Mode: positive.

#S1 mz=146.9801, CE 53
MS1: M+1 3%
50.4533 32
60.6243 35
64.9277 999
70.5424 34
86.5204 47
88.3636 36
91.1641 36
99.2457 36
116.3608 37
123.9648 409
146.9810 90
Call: Reads as inorganic or metal-containing ion. (p = 0.80). Observed at 1842 s.

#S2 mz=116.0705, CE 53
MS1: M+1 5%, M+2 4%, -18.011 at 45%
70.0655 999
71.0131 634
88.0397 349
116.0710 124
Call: Tentatively Proline, O=C(O)C1CCCN1 (C5H9NO2, [M+H]+). (p = 0.59). Observed at 1838 s.
Structure candidates for C5H9NO2 [M+H]+, most likely first: 59% Proline, O=C(O)C1CCCN1; 41% other
Annotated peaks: 70.0655 = C4H8N+ (CH2O2 lost); 71.0131 = C3H3O2+ (C2H7N lost); 88.0397 = C3H6NO2+ (C2H4 lost); 116.0710 = C5H10NO2+ precursor

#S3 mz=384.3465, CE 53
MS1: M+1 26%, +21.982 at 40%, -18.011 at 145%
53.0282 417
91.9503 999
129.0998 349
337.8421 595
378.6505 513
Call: Tentative composition C23H46NO3+. Much of the strong signal is not assigned to this ion. Observed at 1835 s.

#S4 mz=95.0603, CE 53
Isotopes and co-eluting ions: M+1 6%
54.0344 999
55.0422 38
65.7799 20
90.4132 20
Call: The ion is C5H7N2+. (p = 0.95). Observed at 1838 s.
Annotated peaks: 54.0344 = C3H4N+ (C2H3N lost)

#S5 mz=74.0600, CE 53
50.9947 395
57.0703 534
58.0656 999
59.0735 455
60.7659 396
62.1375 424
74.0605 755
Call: The ion is C3H8NO+. The spectrum may be mixed. Observed at 1843 s.

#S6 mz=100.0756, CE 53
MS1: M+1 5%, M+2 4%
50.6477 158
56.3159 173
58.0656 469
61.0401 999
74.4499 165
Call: Tentative composition C5H10NO+. Much of the strong signal is not assigned to this ion. Observed at 1835 s.

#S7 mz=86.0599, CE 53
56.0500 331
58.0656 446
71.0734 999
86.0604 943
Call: Likely formula C4H7NO ([M+H]+, ion C4H8NO+). The spectrum may be mixed. Observed at 1831 s.

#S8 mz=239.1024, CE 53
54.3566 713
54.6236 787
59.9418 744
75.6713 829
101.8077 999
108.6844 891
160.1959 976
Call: Tentative composition C11H15N2O4+. A better scan would help confirm this. Much of the strong signal is not assigned to this ion. Observed at 1839 s.

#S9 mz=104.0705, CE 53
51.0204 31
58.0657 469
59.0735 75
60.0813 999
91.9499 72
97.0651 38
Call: Likely formula C4H9NO2 ([M+H]+, ion C4H10NO2+). (p = 0.74) The spectrum may be mixed. Observed at 1835 s.
Annotated peaks: 58.0657 = C3H8N+ (CH2O2 lost); 60.0813 = C3H10N+ (CO2 lost)

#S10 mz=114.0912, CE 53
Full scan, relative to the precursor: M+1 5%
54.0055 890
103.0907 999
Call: Tentative composition C6H12NO+. A better scan would help confirm this. Much of the strong signal is not assigned to this ion. Observed at 1832 s.

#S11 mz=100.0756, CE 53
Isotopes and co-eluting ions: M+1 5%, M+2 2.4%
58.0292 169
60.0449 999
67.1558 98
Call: The ion is C5H10NO+. (p = 0.99). Observed at 1832 s.
Annotated peaks: 58.0292 = C2H4NO+ (C3H6 lost); 60.0449 = C2H6NO+ (C3H4 lost)

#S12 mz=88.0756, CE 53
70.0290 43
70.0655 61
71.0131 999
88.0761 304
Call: Tentative composition C4H10NO+. Much of the strong signal is not assigned to this ion. The spectrum may be mixed. Observed at 1835 s.

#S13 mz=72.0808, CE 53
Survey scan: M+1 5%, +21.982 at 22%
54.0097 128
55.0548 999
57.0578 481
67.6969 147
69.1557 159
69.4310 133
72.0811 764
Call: The ion is C4H10N+. (p = 0.99). Observed at 1832 s.
Annotated peaks: 55.0548 = C4H7+ (NH3 lost); 72.0811 = C4H10N+ precursor

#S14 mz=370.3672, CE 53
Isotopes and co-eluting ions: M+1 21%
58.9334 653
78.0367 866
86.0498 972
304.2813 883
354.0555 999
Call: Tentative composition C23H48NO2+. A better scan would help confirm this. Much of the strong signal is not assigned to this ion. Observed at 1835 s.

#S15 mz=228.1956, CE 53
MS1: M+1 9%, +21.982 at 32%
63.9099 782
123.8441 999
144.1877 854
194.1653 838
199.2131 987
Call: Tentative composition C13H26NO2+. Much of the strong signal is not assigned to this ion. Observed at 1839 s.

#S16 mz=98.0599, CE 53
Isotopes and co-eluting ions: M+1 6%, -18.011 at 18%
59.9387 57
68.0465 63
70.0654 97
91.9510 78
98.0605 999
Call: Tentative composition C5H8NO+. Observed at 1831 s.

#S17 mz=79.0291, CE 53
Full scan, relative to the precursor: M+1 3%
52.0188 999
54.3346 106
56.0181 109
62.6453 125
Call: Likely formula C4H2N2 ([M+H]+, ion C4H3N2+). A better scan would help confirm this. (p = 0.78). Observed at 1835 s.
Annotated peaks: 52.0188 = C3H2N+ (HCN lost)

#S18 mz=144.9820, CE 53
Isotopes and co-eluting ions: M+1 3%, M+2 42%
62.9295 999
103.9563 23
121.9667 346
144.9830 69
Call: Reads as inorganic or metal-containing ion. (p = 0.80). Observed at 1842 s.

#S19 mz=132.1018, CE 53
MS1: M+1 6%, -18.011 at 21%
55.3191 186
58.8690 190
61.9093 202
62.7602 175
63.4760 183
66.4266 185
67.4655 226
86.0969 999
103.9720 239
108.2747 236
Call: Likely formula C6H13NO2 ([M+H]+, ion C6H14NO2+). Much of the strong signal is not assigned to this ion. Observed at 1838 s.

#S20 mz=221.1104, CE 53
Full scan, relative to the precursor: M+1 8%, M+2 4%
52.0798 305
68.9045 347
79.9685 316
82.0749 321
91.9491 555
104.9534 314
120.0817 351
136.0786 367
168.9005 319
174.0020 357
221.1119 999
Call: The ion is C12H17N2S+. A better scan would help confirm this. Much of the strong signal is not assigned to this ion. Observed at 1838 s.

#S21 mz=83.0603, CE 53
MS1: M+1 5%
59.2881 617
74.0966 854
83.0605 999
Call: The ion is C4H7N2+. A better scan would help confirm this. Much of the strong signal is not assigned to this ion. Observed at 1842 s.

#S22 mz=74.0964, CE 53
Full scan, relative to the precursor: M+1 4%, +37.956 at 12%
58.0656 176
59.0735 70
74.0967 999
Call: The ion is C4H12N+. Likely class: Organonitrogen compounds. (p = 1.00). Observed at 1845 s.
Structure candidates, most likely first: 30% Tetramethylammonium, C[N+](C)(C)C as [M]+; 9% N,N-Dimethylethylamine, CCN(C)C as [M+H]+; 61% other
Annotated peaks: 58.0656 = C3H8N+ (CH4 lost); 74.0967 = C4H12N+ precursor

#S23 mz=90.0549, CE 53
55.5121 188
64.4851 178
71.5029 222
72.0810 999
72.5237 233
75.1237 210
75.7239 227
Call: The ion is C3H8NO2+. A better scan would help confirm this. Much of the strong signal is not assigned to this ion. Observed at 1845 s.

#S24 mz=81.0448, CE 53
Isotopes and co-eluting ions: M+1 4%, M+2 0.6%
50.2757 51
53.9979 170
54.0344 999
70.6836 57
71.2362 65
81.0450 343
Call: Likely formula C4H4N2 ([M+H]+, ion C4H5N2+). (p = 0.88). Observed at 1838 s.
Structure candidates for C4H4N2 [M+H]+, most likely first: 29% Pyrimidine, c1cncnc1; 7% Pyridazine, c1ccnnc1; 7% Pyrazine, c1cnccn1; 57% other
Annotated peaks: 54.0344 = C3H4N+ (HCN lost); 81.0450 = C4H5N2+ precursor

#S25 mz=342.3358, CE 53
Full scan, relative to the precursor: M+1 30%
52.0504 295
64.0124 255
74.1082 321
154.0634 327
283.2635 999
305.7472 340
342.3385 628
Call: Tentative composition C21H44NO2+. Observed at 1842 s.

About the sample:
Organism: Rattus norvegicus
Acquired on: Thermo Q Exactive Orbitrap
Health: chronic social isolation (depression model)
Material: serum
Time: 3 weeks treatment
Treatment: vehicle (saline)
Sample: group: Chronic social isolation
Study: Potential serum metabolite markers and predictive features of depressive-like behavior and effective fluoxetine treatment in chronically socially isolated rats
